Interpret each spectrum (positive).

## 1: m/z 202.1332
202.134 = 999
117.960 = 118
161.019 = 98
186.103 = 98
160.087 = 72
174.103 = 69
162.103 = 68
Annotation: Tentative composition C12H16N3+. A better scan would help confirm this. tR 10.7 min.
Peak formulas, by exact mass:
  202.134: precursor
  186.103: C11H12N3+ loss of CH4
  174.103: C10H12N3+ loss of C2H4
  162.103: C9H12N3+ loss of C3H4
  160.087: C9H10N3+ loss of C3H6

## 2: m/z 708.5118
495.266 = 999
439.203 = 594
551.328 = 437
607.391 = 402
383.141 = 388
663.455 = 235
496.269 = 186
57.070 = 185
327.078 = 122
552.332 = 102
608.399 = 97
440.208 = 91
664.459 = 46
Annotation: Neutral losses: C2H7N to 663.455. Fragments with one fitting formula: 57.070 C4H9+. Ranked ion formulas (unconfirmed): C44H71NO4P+ 0.10. tR 10.8 min.

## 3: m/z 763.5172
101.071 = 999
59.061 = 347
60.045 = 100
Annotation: Fragments with one fitting formula: 101.071 C4H9N2O+, 60.045 C2H6NO+, 59.061 C2H7N2+. tR 10.8 min.

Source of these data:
Source given for the study: food fermentation metagenome
Mass spectrometer: Q Exactive
Preparation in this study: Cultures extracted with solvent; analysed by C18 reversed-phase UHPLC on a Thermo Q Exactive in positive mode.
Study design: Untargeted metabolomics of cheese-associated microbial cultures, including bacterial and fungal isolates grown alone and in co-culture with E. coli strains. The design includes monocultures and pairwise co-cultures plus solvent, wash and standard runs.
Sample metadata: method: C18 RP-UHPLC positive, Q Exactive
Project: cheese cultures - Jan 2018
Repository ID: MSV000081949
